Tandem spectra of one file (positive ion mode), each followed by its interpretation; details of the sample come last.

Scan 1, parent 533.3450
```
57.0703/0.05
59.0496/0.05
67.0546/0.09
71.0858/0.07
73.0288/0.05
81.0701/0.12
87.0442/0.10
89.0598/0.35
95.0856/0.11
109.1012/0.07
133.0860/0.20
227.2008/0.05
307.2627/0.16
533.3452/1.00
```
Likely formula C29H50O7 ([M+Na]+, ion C29H50NaO7+). This ion alone may not settle the call. Retention time: 7.4 min.
Assigned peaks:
- 57.0703 C4H9+
- 59.0496 C3H7O+
- 67.0546 C5H7+
- 71.0858 C5H11+
- 73.0288 C3H5O2+
- 81.0701 C6H9+
- 87.0442 C4H7O2+
- 95.0856 C7H11+
- 109.1012 C8H13+
- 227.2008 C14H27O2+
- 533.3452 C29H50NaO7+ precursor

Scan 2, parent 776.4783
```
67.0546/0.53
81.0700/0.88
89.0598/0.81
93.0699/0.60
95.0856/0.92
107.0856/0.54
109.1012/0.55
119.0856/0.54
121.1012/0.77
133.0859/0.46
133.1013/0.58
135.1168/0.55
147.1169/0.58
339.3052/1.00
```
Low-mass fragments fit 147.1169 C11H15+, 135.1168 C10H15+, 121.1012 C9H13+, 119.0856 C9H11+, 109.1012 C8H13+, 107.0856 C8H11+, 95.0856 C7H11+, 93.0699 C7H9+, 89.0598 C4H9O2+, 81.0700 C6H9+, 67.0546 C5H7+. Commonly read as 89.0598 (polyethylene glycol unit), though other structures fit. Formula: undetermined. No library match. Retention time: 7.5 min.

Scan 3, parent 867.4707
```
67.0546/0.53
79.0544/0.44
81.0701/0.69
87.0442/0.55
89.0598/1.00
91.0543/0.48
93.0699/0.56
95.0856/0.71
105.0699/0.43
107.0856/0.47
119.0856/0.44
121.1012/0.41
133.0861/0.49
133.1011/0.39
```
Tentative composition C43H72NaO16+. This ion alone may not settle the call. Retention time: 7.5 min.
Assigned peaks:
- 67.0546 C5H7+
- 79.0544 C6H7+
- 81.0701 C6H9+
- 87.0442 C4H7O2+
- 89.0598 C4H9O2+
- 91.0543 C7H7+
- 93.0699 C7H9+
- 95.0856 C7H11+
- 105.0699 C8H9+
- 107.0856 C8H11+
- 119.0856 C9H11+
- 121.1012 C9H13+

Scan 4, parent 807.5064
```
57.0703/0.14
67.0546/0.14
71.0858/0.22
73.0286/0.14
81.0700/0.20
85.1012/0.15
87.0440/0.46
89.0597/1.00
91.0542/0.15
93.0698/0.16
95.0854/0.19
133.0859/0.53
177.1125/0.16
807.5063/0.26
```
Low-mass fragments fit 95.0854 C7H11+, 93.0698 C7H9+, 91.0542 C7H7+, 89.0597 C4H9O2+, 87.0440 C4H7O2+, 85.1012 C6H13+, 81.0700 C6H9+, 73.0286 C3H5O2+, 71.0858 C5H11+, 67.0546 C5H7+, 57.0703 C4H9+. Commonly read as 89.0597 (polyethylene glycol unit), though other structures fit. Formula: undetermined. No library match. Retention time: 7.6 min.

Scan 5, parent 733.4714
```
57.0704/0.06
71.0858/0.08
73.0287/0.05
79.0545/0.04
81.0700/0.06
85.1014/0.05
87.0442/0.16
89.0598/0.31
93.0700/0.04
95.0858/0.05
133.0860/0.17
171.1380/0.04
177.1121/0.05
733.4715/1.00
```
Likely formula C36H70O13 ([M+Na]+, ion C36H70NaO13+). This ion alone may not settle the call. Retention time: 7.5 min.
Assigned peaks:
- 57.0704 C4H9+
- 71.0858 C5H11+
- 73.0287 C3H5O2+
- 79.0545 C6H7+
- 81.0700 C6H9+
- 85.1014 C6H13+
- 87.0442 C4H7O2+
- 89.0598 C4H9O2+
- 93.0700 C7H9+
- 95.0858 C7H11+
- 171.1380 C10H19O2+
- 177.1121 C8H17O4+
- 733.4715 C36H70NaO13+ precursor

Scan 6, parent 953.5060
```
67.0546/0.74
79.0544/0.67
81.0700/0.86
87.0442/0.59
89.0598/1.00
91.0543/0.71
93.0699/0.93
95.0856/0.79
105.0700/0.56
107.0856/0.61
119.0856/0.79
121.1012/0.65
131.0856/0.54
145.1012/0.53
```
Likely formula C47H78O18 ([M+Na]+, ion C47H78NaO18+). This ion alone may not settle the call. Retention time: 7.5 min.
Assigned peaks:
- 67.0546 C5H7+
- 79.0544 C6H7+
- 81.0700 C6H9+
- 87.0442 C4H7O2+
- 89.0598 C4H9O2+
- 91.0543 C7H7+
- 93.0699 C7H9+
- 95.0856 C7H11+
- 105.0700 C8H9+
- 107.0856 C8H11+
- 119.0856 C9H11+
- 121.1012 C9H13+
- 131.0856 C10H11+
- 145.1012 C11H13+

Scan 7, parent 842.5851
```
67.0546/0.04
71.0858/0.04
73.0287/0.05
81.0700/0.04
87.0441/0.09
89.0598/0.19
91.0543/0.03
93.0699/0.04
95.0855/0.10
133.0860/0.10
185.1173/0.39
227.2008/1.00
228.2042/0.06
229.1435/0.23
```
Likely formula C42H80O15 ([M+NH4]+, ion C42H84NO15+). Retention time: 7.5 min.
Ranked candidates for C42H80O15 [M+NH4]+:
- CCCCCCCCCCCC(=O)OCCOCCOCCOCCOCCOCCOCCOCCOCCOCCOC(=O)CCCCCCCCC(=O)O (in silico) 18%
- not listed 82%
Assigned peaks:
- 71.0858 C5H11+
- 73.0287 C3H5O2+
- 81.0700 C6H9+
- 87.0441 C4H7O2+
- 89.0598 C4H9O2+
- 95.0855 C7H11+
- 185.1173 C10H17O3+
- 227.2008 C14H27O2+
- 229.1435 C12H21O4+

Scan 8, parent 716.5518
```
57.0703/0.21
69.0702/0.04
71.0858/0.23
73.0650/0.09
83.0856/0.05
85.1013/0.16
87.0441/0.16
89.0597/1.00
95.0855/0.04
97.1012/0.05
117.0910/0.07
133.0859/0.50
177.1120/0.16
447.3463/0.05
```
[M+NH4]+ of C36H74O12; a weak lead is CCCCCCCCCCCCCCOCCOCCOCCOCCOCCOCCOCCOCCOCCOCCOCCO or something close to it. Retention time: 7.6 min.
Ranked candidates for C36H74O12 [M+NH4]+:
- CCCCCCCCCCCCCCOCCOCCOCCOCCOCCOCCOCCOCCOCCOCCOCCO 55%
- not listed 45%
Assigned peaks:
- 57.0703 C4H9+
- 69.0702 C5H9+
- 71.0858 C5H11+
- 73.0650 C4H9O+
- 83.0856 C6H11+
- 85.1013 C6H13+
- 87.0441 C4H7O2+
- 89.0597 C4H9O2+
- 97.1012 C7H13+
- 117.0910 C6H13O2+
- 177.1120 C8H17O4+

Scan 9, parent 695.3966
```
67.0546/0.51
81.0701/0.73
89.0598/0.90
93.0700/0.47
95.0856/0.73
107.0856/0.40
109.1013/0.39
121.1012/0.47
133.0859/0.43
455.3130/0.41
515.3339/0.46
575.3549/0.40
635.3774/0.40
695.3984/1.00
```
Precursor loses C2H4O2 to 635.3774, C6H12O6 to 515.3339. Low-mass fragments fit 121.1012 C9H13+, 109.1013 C8H13+, 107.0856 C8H11+, 95.0856 C7H11+, 93.0700 C7H9+, 89.0598 C4H9O2+, 81.0701 C6H9+, 67.0546 C5H7+. Commonly read as 89.0598 (polyethylene glycol unit), though other structures fit. Candidate ion formulas, none certain: C32H59N2O14+, score 0.15. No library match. Retention time: 7.5 min.

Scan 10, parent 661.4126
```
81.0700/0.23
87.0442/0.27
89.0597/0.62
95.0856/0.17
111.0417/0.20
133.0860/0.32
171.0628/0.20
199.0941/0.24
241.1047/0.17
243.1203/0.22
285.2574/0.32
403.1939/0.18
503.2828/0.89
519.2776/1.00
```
Tentative composition C32H62NaO12+. Retention time: 7.5 min.
Ranked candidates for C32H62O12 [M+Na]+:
- CCCCCCCCC1OOC(CCCCCCCC(=O)OCCOCCOCCOCCOCCOCCOCCO)O1 (in silico) 10%
- not listed 90%
Assigned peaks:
- 81.0700 C6H9+
- 87.0442 C4H7O2+
- 89.0597 C4H9O2+
- 95.0856 C7H11+
- 111.0417 C4H8NaO2+
- 171.0628 C6H12NaO4+
- 199.0941 C8H16NaO4+
- 241.1047 C10H18NaO5+
- 243.1203 C10H20NaO5+
- 285.2574 C21H33+
- 403.1939 C17H32NaO9+
- 503.2828 C23H44NaO10+
- 519.2776 C23H44NaO11+

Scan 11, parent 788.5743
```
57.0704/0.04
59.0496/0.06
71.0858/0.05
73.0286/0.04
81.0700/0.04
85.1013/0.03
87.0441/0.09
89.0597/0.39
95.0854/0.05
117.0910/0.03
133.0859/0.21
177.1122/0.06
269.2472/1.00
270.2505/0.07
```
Tentative composition C39H82NO14+. Retention time: 7.6 min.
Ranked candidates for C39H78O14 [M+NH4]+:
- CCCCCCCCCCCCCCC(=O)OCCOCCOCCOCCOCCOCCOCCOCCOCCOCCOCCOCCO 47%
- not listed 53%
Assigned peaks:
- 57.0704 C4H9+
- 59.0496 C3H7O+
- 71.0858 C5H11+
- 81.0700 C6H9+
- 87.0441 C4H7O2+
- 89.0597 C4H9O2+
- 95.0854 C7H11+
- 177.1122 C8H17O4+
- 269.2472 C17H33O2+

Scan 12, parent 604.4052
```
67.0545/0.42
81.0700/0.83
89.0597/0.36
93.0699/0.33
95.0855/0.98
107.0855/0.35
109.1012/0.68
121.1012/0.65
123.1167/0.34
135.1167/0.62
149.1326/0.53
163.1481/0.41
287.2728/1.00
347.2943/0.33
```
Tentative composition C31H58NO10+. Retention time: 7.6 min.
Assigned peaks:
- 67.0545 C5H7+
- 81.0700 C6H9+
- 89.0597 C4H9O2+
- 93.0699 C7H9+
- 95.0855 C7H11+
- 107.0855 C8H11+
- 109.1012 C8H13+
- 121.1012 C9H13+
- 123.1167 C9H15+
- 135.1167 C10H15+
- 149.1326 C11H17+
- 163.1481 C12H19+
- 287.2728 C21H35+
- 347.2943 C23H39O2+

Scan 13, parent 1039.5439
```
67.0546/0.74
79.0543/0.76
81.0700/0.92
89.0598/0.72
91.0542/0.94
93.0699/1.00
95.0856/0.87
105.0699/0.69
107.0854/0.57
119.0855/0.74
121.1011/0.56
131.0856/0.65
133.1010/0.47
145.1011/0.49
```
Low-mass fragments fit 145.1011 C11H13+, 131.0856 C10H11+, 121.1011 C9H13+, 119.0855 C9H11+, 107.0854 C8H11+, 105.0699 C8H9+, 95.0856 C7H11+, 93.0699 C7H9+, 91.0542 C7H7+, 89.0598 C4H9O2+, 81.0700 C6H9+, 79.0543 C6H7+, 67.0546 C5H7+. Commonly read as 91.0542 (benzyl or tropylium), 89.0598 (polyethylene glycol unit), though other structures fit. Formula: undetermined. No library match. Retention time: 7.6 min.

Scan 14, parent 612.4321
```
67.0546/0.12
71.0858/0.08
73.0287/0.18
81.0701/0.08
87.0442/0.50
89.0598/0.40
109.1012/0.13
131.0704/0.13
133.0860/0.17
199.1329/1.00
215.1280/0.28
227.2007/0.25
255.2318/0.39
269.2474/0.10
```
Tentative composition C30H62NO11+. This ion alone may not settle the call. Retention time: 7.5 min.
Assigned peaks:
- 67.0546 C5H7+
- 71.0858 C5H11+
- 73.0287 C3H5O2+
- 81.0701 C6H9+
- 87.0442 C4H7O2+
- 89.0598 C4H9O2+
- 109.1012 C8H13+
- 131.0704 C6H11O3+
- 199.1329 C11H19O3+
- 215.1280 C11H19O4+
- 227.2007 C14H27O2+
- 255.2318 C16H31O2+
- 269.2474 C17H33O2+

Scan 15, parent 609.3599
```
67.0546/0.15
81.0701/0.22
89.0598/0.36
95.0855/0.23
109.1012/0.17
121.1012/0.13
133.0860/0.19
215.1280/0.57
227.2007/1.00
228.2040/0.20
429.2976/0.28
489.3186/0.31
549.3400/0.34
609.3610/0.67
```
Precursor loses C2H4O2 to 549.3400, C6H12O6 to 429.2976. Low-mass fragments fit 121.1012 C9H13+, 109.1012 C8H13+, 95.0855 C7H11+, 89.0598 C4H9O2+, 81.0701 C6H9+, 67.0546 C5H7+. Commonly read as 89.0598 (polyethylene glycol unit), though other structures fit. Candidate ion formulas, none certain: C33H53O10+, score 0.11. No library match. Retention time: 7.5 min.

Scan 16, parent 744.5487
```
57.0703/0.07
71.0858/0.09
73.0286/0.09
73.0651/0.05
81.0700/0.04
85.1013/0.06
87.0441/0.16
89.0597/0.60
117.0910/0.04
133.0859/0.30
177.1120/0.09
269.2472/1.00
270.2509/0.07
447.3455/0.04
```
Likely formula C37H74O13 ([M+NH4]+, ion C37H78NO13+). Retention time: 7.6 min.
Ranked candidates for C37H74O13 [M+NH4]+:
- CCCCCCCCCCCCCCC(=O)OCCOCCOCCOCCOCCOCCOCCOCCOCCOCCOCCO (in silico) 19%
- not listed 81%
Assigned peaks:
- 57.0703 C4H9+
- 71.0858 C5H11+
- 73.0286 C3H5O2+
- 73.0651 C4H9O+
- 81.0700 C6H9+
- 85.1013 C6H13+
- 87.0441 C4H7O2+
- 89.0597 C4H9O2+
- 177.1120 C8H17O4+
- 269.2472 C17H33O2+

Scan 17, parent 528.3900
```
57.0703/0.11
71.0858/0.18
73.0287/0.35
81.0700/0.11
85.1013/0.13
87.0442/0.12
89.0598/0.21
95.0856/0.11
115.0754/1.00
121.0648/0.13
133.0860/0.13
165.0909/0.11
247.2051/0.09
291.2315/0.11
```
[M+NH4]+ of C29H50O7; a weak lead is C=COCCOCCOCCOCCOCCOCCOc1ccc(CCCCCCCCC)cc1 or something close to it. Retention time: 7.4 min.
Ranked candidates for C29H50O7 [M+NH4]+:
- CCCCCCCCCc1ccc(OCCOCCOCCOCCOCCOC(=O)CCC)cc1 30%
- C=COCCOCCOCCOCCOCCOCCOc1ccc(CCCCCCCCC)cc1 16%
- not listed 54%
Assigned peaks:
- 57.0703 C4H9+
- 71.0858 C5H11+
- 73.0287 C3H5O2+
- 81.0700 C6H9+
- 85.1013 C6H13+
- 87.0442 C4H7O2+
- 95.0856 C7H11+
- 115.0754 C6H11O2+
- 121.0648 C8H9O+
- 165.0909 C10H13O2+
- 247.2051 C17H27O+
- 291.2315 C19H31O2+

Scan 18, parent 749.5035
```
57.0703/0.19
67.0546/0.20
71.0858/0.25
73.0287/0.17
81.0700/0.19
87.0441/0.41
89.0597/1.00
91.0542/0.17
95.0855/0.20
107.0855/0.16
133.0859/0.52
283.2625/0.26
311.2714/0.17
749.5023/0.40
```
Likely formula C37H74O13 ([M+Na]+, ion C37H74NaO13+). This ion alone may not settle the call. Retention time: 7.6 min.
Assigned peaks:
- 57.0703 C4H9+
- 67.0546 C5H7+
- 71.0858 C5H11+
- 73.0287 C3H5O2+
- 81.0700 C6H9+
- 87.0441 C4H7O2+
- 89.0597 C4H9O2+
- 91.0542 C7H7+
- 95.0855 C7H11+
- 107.0855 C8H11+
- 283.2625 C18H35O2+
- 749.5023 C37H74NaO13+ precursor

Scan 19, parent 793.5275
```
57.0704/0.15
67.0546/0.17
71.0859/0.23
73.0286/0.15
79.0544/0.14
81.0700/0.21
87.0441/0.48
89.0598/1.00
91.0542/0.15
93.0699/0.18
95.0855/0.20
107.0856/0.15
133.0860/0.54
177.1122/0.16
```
Likely formula C39H78O14 ([M+Na]+, ion C39H78NaO14+). This ion alone may not settle the call. Retention time: 7.6 min.
Assigned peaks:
- 57.0704 C4H9+
- 67.0546 C5H7+
- 71.0859 C5H11+
- 73.0286 C3H5O2+
- 79.0544 C6H7+
- 81.0700 C6H9+
- 87.0441 C4H7O2+
- 89.0598 C4H9O2+
- 91.0542 C7H7+
- 93.0699 C7H9+
- 95.0855 C7H11+
- 107.0856 C8H11+
- 177.1122 C8H17O4+

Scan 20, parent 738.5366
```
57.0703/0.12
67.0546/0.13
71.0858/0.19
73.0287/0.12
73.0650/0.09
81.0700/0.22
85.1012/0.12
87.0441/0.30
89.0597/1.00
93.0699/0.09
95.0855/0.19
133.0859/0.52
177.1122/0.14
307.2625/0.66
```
[M+NH4]+ of C38H72O12; a weak lead is CCCCCC=CCC=CCCCCCCCC(=O)OCCOCCOCCOCCOCCOCCOCCOCCOCCOCCO or something close to it. Retention time: 7.6 min.
Ranked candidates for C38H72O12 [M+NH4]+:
- CCCCCC=CCC=CCCCCCCCC(=O)OCCOCCOCCOCCOCCOCCOCCOCCOCCOCCO 65%
- not listed 35%
Assigned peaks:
- 57.0703 C4H9+
- 67.0546 C5H7+
- 71.0858 C5H11+
- 73.0287 C3H5O2+
- 73.0650 C4H9O+
- 81.0700 C6H9+
- 85.1012 C6H13+
- 87.0441 C4H7O2+
- 89.0597 C4H9O2+
- 93.0699 C7H9+
- 95.0855 C7H11+
- 177.1122 C8H17O4+
- 307.2625 C20H35O2+

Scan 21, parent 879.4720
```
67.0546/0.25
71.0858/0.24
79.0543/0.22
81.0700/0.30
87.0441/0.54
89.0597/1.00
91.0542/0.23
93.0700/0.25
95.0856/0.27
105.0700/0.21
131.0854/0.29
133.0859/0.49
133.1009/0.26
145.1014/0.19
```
Tentative composition C44H72NaO16+. This ion alone may not settle the call. Retention time: 7.6 min.
Assigned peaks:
- 67.0546 C5H7+
- 71.0858 C5H11+
- 79.0543 C6H7+
- 81.0700 C6H9+
- 87.0441 C4H7O2+
- 89.0597 C4H9O2+
- 91.0542 C7H7+
- 93.0700 C7H9+
- 95.0856 C7H11+
- 105.0700 C8H9+
- 131.0854 C10H11+
- 145.1014 C11H13+

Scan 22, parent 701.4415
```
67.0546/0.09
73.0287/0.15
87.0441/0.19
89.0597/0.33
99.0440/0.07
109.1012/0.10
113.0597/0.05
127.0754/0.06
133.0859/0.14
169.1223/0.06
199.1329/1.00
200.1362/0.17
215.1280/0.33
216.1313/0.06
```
Likely formula C35H66O12 ([M+Na]+, ion C35H66NaO12+). This ion alone may not settle the call. Retention time: 7.4 min.
Assigned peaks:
- 67.0546 C5H7+
- 73.0287 C3H5O2+
- 87.0441 C4H7O2+
- 89.0597 C4H9O2+
- 99.0440 C5H7O2+
- 109.1012 C8H13+
- 113.0597 C6H9O2+
- 127.0754 C7H11O2+
- 169.1223 C10H17O2+
- 199.1329 C11H19O3+
- 215.1280 C11H19O4+

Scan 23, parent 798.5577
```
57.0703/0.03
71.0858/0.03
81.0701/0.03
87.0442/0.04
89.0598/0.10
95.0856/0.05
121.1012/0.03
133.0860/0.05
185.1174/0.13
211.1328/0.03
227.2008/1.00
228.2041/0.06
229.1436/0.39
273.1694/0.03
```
Likely formula C40H76O14 ([M+NH4]+, ion C40H80NO14+). Retention time: 7.5 min.
Ranked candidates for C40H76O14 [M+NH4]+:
- CCCCCCCCCCCC(=O)OCCOCCOCCOCCOCCOCCOCCOCCOCCOC(=O)CCCCCCCCC(=O)O (in silico) 15%
- not listed 85%
Assigned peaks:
- 87.0442 C4H7O2+
- 89.0598 C4H9O2+
- 95.0856 C7H11+
- 185.1174 C10H17O3+
- 227.2008 C14H27O2+
- 229.1436 C12H21O4+

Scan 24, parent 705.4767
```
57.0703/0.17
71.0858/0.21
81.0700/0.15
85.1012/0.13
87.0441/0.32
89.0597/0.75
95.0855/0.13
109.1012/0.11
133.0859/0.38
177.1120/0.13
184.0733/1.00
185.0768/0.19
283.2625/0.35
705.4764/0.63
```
Low-mass fragments fit 109.1012 C8H13+, 95.0855 C7H11+, 89.0597 C4H9O2+, 87.0441 C4H7O2+, 85.1012 C6H13+, 81.0700 C6H9+, 71.0858 C5H11+, 57.0703 C4H9+. Commonly read as 89.0597 (polyethylene glycol unit), though other structures fit. Formula: undetermined. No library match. Retention time: 7.6 min.

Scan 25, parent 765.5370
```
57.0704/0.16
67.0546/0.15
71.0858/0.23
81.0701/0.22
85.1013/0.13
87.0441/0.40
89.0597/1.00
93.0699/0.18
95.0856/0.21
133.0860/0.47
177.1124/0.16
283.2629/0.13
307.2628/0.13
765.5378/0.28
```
[M+Na]+ of C38H78O13; a weak lead is CCCCCCCCCCCCCCOCCOCCOCCOCCOCCOCCOCCOCCOCCOCCOCCOCCO or something close to it. This ion alone may not settle the call. Retention time: 7.6 min.
Assigned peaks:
- 57.0704 C4H9+
- 67.0546 C5H7+
- 71.0858 C5H11+
- 81.0701 C6H9+
- 85.1013 C6H13+
- 87.0441 C4H7O2+
- 89.0597 C4H9O2+
- 93.0699 C7H9+
- 95.0856 C7H11+
- 177.1124 C8H17O4+
- 283.2629 C18H35O2+
- 307.2628 C20H35O2+
- 765.5378 C38H78NaO13+ precursor

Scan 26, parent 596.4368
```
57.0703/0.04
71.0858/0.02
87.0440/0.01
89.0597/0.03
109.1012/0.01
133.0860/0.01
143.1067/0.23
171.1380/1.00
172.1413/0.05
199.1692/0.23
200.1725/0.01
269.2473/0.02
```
[M+NH4]+ of C30H58O10; best candidate, uncertain: CCCCCCCC(=O)OCCOCCOCCOCCOCCOCCOCCOC(=O)CCCCCCC. Retention time: 7.6 min.
Ranked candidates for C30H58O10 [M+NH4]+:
- CCCCCCCC(=O)OCCOCCOCCOCCOCCOCCOCCOC(=O)CCCCCCC 53%
- CCCCCCCCCC(=O)OCCOCCOCCOCCOCCOCCOCCOC(=O)CCCCC 22%
- CCCCCCCC(=O)OCCOCCOCCOCCOCCOCCOCCOC(=O)C(CC)CCCC 4%
- not listed 21%
Assigned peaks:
- 143.1067 C8H15O2+
- 171.1380 C10H19O2+
- 199.1692 C12H23O2+

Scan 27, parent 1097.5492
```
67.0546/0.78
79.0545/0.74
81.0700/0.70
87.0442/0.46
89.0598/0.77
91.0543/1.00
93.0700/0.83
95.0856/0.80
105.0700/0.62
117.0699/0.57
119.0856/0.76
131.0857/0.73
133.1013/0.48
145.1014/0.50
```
Low-mass fragments fit 145.1014 C11H13+, 131.0857 C10H11+, 119.0856 C9H11+, 117.0699 C9H9+, 105.0700 C8H9+, 95.0856 C7H11+, 93.0700 C7H9+, 91.0543 C7H7+, 89.0598 C4H9O2+, 87.0442 C4H7O2+, 81.0700 C6H9+, 79.0545 C6H7+, 67.0546 C5H7+. Commonly read as 91.0543 (benzyl or tropylium), 89.0598 (polyethylene glycol unit), though other structures fit. Formula: undetermined. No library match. Retention time: 7.5 min.

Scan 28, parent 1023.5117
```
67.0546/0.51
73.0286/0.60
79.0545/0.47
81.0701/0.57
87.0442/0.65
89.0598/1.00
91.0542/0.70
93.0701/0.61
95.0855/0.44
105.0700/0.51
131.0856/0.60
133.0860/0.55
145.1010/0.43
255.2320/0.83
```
Low-mass fragments fit 145.1010 C11H13+, 131.0856 C10H11+, 105.0700 C8H9+, 95.0855 C7H11+, 93.0701 C7H9+, 91.0542 C7H7+, 89.0598 C4H9O2+, 87.0442 C4H7O2+, 81.0701 C6H9+, 79.0545 C6H7+, 73.0286 C3H5O2+, 67.0546 C5H7+. Commonly read as 91.0542 (benzyl or tropylium), 89.0598 (polyethylene glycol unit), though other structures fit. Formula: undetermined. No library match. Retention time: 7.5 min.

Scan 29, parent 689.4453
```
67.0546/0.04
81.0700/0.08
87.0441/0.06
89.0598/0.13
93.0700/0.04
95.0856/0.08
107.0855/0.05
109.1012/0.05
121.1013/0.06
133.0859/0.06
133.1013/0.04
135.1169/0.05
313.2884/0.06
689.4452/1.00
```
Tentative composition C34H66NaO12+. Retention time: 7.5 min.
Assigned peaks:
- 67.0546 C5H7+
- 81.0700 C6H9+
- 87.0441 C4H7O2+
- 89.0598 C4H9O2+
- 93.0700 C7H9+
- 95.0856 C7H11+
- 107.0855 C8H11+
- 109.1012 C8H13+
- 121.1013 C9H13+
- 135.1169 C10H15+
- 689.4452 C34H66NaO12+ precursor

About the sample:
Organism: Homo sapiens
Mass spectrometer: Q Exactive
Study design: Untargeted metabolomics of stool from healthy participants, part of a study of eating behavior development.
Material: stool
Method: C18 RP-UHPLC, Q Exactive, positive mode
Clinical group: healthy
Extract: ethanol-water (9:1)
Study: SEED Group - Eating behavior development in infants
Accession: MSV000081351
